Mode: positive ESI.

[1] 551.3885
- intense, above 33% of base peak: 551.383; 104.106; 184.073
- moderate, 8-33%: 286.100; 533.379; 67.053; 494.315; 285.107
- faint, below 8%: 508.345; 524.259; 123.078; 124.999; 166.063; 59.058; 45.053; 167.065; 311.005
Tentative formulas, best first: C31H55N2O4S+ (74% of fragment height). Neutral losses: H2O to 533.379. By mass alone: 104.106 C5H14NO+. Observed at 352 s.

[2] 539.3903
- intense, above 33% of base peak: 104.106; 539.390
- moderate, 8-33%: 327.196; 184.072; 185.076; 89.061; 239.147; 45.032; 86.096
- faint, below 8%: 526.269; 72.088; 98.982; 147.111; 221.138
By mass alone: 104.106 C5H14NO+, 89.061 C4H9O2+, 86.096 C5H12N+. Observed at 354 s.

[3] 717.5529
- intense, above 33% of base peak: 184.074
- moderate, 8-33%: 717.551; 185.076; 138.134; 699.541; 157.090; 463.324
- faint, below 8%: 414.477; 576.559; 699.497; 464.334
Likely the lipid SM 34:2;O3 (C39H77N2O7P, [M+H]+). Observed at 356 s.
Peak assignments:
- 184.074 C5H15NO4P+
- 699.541 C39H76N2O6P+ loss of H2O
- 717.551 C39H78N2O7P+ precursor

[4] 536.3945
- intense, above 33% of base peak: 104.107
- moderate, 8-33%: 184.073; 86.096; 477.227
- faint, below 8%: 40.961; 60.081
Tentative formulas, best first: C31H54NO6+ (47% of fragment height). By mass alone: 104.107 C5H14NO+, 86.096 C5H12N+. Observed at 358 s.

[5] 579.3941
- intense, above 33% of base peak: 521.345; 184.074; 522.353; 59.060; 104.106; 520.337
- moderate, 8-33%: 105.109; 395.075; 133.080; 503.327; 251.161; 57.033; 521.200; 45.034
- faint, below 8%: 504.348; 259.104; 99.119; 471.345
By mass alone: 104.106 C5H14NO+, 59.060 C2H7N2+, 57.033 C3H5O+, 45.034 C2H5O+. Observed at 365 s.

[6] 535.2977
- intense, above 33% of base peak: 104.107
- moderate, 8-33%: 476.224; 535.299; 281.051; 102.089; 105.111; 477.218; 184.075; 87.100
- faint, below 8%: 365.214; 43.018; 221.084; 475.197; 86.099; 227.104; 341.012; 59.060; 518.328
Neutral losses: C3H9N to 476.224. By mass alone: 104.107 C5H14NO+, 59.060 C2H7N2+, 43.018 C2H3O+. Observed at 366 s.

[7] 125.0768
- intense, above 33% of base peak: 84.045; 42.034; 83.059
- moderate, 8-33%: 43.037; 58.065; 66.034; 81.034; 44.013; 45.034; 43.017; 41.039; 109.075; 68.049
Unknown. Observed at 368 s.

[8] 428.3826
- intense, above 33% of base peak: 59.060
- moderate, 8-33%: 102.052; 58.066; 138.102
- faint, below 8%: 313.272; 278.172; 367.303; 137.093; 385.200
By mass alone: 59.060 C2H7N2+, 58.066 C3H8N+. Observed at 370 s.

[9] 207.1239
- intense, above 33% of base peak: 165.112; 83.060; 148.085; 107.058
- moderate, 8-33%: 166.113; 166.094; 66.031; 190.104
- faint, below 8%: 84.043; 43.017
Ion formula probably C10H15N4O+. The call may need more than this one scan. Much of the strong signal is not assigned to this ion. Observed at 371 s.

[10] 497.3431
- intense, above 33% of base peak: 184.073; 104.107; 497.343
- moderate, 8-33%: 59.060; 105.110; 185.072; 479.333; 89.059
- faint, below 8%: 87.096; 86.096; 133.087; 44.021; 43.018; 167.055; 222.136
Neutral losses: H2O to 479.333. By mass alone: 104.107 C5H14NO+, 89.059 C4H9O2+, 86.096 C5H12N+, 59.060 C2H7N2+. Observed at 375 s.

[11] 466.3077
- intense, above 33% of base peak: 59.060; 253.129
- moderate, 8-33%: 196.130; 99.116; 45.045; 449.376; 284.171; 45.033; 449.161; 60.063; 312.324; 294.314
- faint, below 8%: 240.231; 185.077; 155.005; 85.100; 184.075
By mass alone: 99.116 C7H15+, 85.100 C6H13+, 59.060 C2H7N2+, 45.033 C2H5O+. Observed at 375 s.

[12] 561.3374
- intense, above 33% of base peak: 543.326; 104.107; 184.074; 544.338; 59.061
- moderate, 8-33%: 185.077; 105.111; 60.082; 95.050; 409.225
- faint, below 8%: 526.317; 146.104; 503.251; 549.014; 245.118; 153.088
Tentative formulas, best first: C27H49N2O10+ (72% of fragment height). The first would be C27H48N2O10 as [M+H]+. Under C27H49N2O10+: peaks explained: 543.326 C27H47N2O9+, 245.118 C15H17O3+, 185.077 C4H13N2O6+, 184.074 C12H10NO+, 104.107 C5H14NO+, 95.050 C6H7O+, 60.082 C3H10N+, 59.061 C2H7N2+. Neutral losses: H2O to 543.326. Observed at 382 s.

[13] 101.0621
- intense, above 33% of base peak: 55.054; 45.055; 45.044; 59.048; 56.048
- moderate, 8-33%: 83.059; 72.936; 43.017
Unknown. Observed at 408 s.

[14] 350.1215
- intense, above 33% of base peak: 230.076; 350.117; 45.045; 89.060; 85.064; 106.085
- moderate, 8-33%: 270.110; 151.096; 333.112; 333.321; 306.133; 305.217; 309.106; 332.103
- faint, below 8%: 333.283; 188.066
By mass alone: 106.085 C4H12NO2+, 89.060 C4H9O2+. Observed at 573 s.

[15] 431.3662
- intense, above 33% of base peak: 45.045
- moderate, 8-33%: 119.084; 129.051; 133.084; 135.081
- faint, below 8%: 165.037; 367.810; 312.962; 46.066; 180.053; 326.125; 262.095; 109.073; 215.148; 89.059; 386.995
By mass alone: 135.081 C9H11O+, 46.066 C2H8N+. Observed at 651 s.

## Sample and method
Organism: Homo sapiens
Mass spectrometer: 6545 Q-TOF LC/MS
Dose: 2 uL injection
Project: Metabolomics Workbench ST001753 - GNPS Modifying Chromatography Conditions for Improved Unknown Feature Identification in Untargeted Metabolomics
